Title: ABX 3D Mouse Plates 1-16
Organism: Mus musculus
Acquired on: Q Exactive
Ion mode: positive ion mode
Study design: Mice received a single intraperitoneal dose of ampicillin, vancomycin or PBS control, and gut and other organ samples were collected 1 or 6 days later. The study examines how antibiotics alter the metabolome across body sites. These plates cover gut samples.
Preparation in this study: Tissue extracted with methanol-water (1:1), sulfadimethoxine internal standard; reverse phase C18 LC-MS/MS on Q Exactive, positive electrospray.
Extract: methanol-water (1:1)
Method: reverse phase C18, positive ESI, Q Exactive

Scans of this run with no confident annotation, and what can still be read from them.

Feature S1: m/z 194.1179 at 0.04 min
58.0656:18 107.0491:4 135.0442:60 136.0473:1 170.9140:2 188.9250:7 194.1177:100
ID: Tentatively (4-carboxyphenyl)methyl-trimethylazanium, C[N+](C)(C)Cc1ccc(C(=O)O)cc1 (C11H16NO2, [M]+).
Possible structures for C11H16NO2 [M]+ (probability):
- 0.57 (4-carboxyphenyl)methyl-trimethylazanium, C[N+](C)(C)Cc1ccc(C(=O)O)cc1
- 0.06 (3-carboxyphenyl)methyl-trimethylazanium, C[N+](C)(C)Cc1cccc(C(=O)O)c1
- 0.37 none of these
Peak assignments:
- 194.1177 precursor
- 135.0442 C8H7O2+ (C3H9N lost)
- 107.0491 C7H7O+ (C4H9NO lost)
- 58.0656 C3H8N+

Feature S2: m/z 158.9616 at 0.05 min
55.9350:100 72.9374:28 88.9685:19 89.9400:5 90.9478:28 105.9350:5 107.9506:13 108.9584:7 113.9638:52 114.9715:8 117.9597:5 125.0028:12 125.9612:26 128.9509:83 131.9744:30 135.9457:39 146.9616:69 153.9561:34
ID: Reads as inorganic or metal-containing ion.

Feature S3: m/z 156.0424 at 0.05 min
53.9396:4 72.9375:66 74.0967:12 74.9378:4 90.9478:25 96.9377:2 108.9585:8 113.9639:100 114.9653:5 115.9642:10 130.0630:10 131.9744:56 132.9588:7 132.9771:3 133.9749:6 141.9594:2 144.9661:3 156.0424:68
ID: Reads as inorganic or metal-containing ion. This scan alone may not settle the call.

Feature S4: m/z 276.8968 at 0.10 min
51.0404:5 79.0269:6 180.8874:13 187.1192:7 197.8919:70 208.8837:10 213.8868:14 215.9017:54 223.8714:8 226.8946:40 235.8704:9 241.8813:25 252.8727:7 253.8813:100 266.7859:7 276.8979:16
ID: Reads as inorganic or metal-containing ion.

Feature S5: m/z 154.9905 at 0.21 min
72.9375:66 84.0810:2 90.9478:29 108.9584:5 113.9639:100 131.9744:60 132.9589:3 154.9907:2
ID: Reads as inorganic or metal-containing ion.

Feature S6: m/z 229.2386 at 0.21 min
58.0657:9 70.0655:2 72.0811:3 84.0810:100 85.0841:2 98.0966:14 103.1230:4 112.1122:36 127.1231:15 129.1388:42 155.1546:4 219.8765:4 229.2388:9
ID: C12H29N4+; most likely C12H28N4 as [M+H]+. No structure assigned. Class: Organonitrogen compounds.
Possible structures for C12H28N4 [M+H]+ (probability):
- 0.48 CC=NCCCNCCCCNCCCN
- 0.52 none of these
Peak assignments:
- 229.2388 precursor
- 129.1388 C7H17N2+
- 127.1231 C7H15N2+
- 112.1122 C7H14N+
- 103.1230 C5H15N2+
- 98.0966 C6H12N+
- 84.0810 C5H10N+
- 58.0657 C3H8N+

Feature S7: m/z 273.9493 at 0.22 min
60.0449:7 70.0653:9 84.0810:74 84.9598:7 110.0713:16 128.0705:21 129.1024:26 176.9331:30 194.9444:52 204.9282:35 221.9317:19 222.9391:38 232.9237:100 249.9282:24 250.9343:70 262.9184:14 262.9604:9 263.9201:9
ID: Fragments with one fitting formula: 70.0653 C4H8N+, 60.0449 C2H6NO+.

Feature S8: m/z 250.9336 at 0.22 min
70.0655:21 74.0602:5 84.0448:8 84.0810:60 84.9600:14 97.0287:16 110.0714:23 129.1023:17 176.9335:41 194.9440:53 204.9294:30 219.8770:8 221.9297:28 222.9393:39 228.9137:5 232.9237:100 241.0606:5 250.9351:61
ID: Reads as inorganic or metal-containing ion.

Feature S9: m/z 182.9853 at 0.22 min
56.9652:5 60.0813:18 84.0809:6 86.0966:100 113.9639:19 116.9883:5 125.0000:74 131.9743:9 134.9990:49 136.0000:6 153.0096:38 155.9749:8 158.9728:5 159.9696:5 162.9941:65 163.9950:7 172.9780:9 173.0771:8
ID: Reads as inorganic or metal-containing ion. This scan alone may not settle the call.

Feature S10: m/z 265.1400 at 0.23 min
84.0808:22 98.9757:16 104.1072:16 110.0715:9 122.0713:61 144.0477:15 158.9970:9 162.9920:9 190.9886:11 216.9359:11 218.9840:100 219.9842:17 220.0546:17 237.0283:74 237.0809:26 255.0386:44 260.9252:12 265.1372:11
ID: Fragments with one fitting formula: 122.0713 C6H8N3+, 110.0715 C5H8N3+, 104.1072 C5H14NO+, 84.0808 C5H10N+.

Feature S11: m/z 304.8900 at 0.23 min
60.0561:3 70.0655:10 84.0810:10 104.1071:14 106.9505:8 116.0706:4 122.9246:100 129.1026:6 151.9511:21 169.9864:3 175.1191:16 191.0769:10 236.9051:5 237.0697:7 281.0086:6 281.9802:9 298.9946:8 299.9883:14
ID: Reads as inorganic or metal-containing ion. This scan alone may not settle the call.

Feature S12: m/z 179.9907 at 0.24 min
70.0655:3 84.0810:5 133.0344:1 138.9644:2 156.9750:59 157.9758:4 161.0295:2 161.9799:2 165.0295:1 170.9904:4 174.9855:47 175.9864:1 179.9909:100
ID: Reads as inorganic or metal-containing ion.

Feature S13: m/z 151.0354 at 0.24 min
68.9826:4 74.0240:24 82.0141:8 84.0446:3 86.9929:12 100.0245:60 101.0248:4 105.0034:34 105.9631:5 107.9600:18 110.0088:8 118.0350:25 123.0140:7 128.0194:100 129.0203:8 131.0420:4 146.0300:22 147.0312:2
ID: Likely magnesium adduct ion: MgC5H7N2O2+.

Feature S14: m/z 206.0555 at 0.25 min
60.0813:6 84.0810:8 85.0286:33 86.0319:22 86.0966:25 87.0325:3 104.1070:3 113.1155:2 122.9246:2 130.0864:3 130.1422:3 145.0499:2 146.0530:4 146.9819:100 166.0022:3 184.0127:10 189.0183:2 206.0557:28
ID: Tentatively Phosphocholine, C[N+](C)(C)CCOP(=O)([O-])O (C5H14NO4P, [M+Na]+).
Possible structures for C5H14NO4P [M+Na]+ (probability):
- 0.66 Phosphocholine, C[N+](C)(C)CCOP(=O)([O-])O
- 0.34 none of these
Peak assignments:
- 206.0557 precursor
- 146.9819 C2H5NaO4P+ (C3H9N lost)
- 86.0966 C5H12N+
- 84.0810 C5H10N+
- 60.0813 C3H10N+

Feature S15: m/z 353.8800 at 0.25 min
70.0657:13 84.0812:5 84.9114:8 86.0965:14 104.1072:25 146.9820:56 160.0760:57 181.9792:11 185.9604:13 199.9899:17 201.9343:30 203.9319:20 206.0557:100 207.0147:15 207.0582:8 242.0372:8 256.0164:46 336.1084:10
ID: Fragments with one fitting formula: 104.1072 C5H14NO+, 86.0965 C5H12N+, 70.0657 C4H8N+.

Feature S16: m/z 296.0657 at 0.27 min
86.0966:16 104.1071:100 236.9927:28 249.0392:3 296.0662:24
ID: Likely Glycero-3-phosphocholine, C[N+](C)(C)CCOP(=O)([O-])OCC(O)CO (C8H20NO6P, [M+K]+). Class: Glycerophospholipids.
Possible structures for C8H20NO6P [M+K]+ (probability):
- 0.87 Glycero-3-phosphocholine, C[N+](C)(C)CCOP(=O)([O-])OCC(O)CO
- 0.13 none of these
Peak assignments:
- 296.0662 precursor
- 236.9927 C5H11KO6P+ (piece *CCOP(=O)([O-])OCC(O)CO)
- 104.1071 C5H14NO+ choline
- 86.0966 C5H12N+

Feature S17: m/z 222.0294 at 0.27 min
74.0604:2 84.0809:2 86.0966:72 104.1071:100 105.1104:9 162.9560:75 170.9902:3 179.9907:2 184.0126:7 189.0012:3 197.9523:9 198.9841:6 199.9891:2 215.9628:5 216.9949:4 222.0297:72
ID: Likely Phosphocholine, C[N+](C)(C)CCOP(=O)([O-])O (C5H14NO4P, [M+K]+).
Possible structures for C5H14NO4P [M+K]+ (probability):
- 0.86 Phosphocholine, C[N+](C)(C)CCOP(=O)([O-])O
- 0.14 none of these
Peak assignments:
- 222.0297 precursor
- 162.9560 C2H5KO4P+ (C3H9N lost)
- 104.1071 C5H14NO+ choline
- 86.0966 C5H12N+

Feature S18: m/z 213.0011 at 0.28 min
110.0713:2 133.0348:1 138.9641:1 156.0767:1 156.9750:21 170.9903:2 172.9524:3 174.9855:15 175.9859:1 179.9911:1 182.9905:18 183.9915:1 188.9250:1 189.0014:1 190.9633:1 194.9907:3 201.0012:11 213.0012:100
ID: Formula candidates: C6H6NaO7+ 0.28. Precursor loses H2O to 194.9907, CH2O to 182.9905.

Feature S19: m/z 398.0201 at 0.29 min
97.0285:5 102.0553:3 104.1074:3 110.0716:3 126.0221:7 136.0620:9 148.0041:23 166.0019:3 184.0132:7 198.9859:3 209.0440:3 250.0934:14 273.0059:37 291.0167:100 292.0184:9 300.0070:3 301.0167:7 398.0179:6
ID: Fragments with one fitting formula: 136.0620 C5H6N5+, 97.0285 C5H5O2+.

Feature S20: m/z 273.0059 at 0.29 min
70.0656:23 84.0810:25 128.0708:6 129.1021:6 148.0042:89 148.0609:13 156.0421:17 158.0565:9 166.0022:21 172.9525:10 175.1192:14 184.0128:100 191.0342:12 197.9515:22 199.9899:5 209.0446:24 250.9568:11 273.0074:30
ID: Fragments with one fitting formula: 70.0656 C4H8N+.

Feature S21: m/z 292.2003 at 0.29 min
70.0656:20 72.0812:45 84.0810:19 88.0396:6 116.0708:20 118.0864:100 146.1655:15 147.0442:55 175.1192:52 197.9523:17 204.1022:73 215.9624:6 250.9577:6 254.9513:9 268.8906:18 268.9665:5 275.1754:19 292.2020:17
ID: Ion formula probably C14H27N3NaO2+. Another ion of the same compound would help confirm this.
Peak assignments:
- 292.2020 precursor
- 147.0442 C9H7O2+
- 146.1655 C7H20N3+
- 118.0864 C5H12NO2+
- 116.0708 C5H10NO2+
- 88.0396 C3H6NO2+
- 84.0810 C5H10N+
- 72.0812 C4H10N+
- 70.0656 C4H8N+

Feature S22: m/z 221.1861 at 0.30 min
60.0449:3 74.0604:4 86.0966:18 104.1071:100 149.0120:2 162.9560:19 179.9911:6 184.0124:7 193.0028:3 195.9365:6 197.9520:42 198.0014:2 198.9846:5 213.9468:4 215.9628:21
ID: Fragments with one fitting formula: 104.1071 C5H14NO+, 86.0966 C5H12N+.

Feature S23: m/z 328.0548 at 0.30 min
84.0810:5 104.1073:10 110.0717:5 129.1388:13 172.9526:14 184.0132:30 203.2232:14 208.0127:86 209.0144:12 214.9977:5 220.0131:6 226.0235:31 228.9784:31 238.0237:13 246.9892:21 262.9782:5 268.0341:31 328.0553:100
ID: Precursor loses C2H4O2 to 268.0341. Fragments with one fitting formula: 110.0717 C5H8N3+, 104.1073 C5H14NO+, 84.0810 C5H10N+.

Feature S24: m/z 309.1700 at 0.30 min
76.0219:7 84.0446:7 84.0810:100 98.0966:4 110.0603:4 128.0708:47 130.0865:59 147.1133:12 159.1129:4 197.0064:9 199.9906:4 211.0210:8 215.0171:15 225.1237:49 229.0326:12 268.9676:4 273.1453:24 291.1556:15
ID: Fragments with one fitting formula: 147.1133 C6H15N2O2+, 130.0865 C6H12NO2+, 128.0708 C6H10NO2+, 84.0810 C5H10N+, 84.0446 C4H6NO+.

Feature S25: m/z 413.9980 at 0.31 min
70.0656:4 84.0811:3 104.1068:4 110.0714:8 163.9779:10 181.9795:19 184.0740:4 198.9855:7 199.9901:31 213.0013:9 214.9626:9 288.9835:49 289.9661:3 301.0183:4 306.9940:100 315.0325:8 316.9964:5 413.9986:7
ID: Formula candidates: C15H13ClN3O5S2+ 0.11. Fragments with one fitting formula: 110.0714 C5H8N3+.
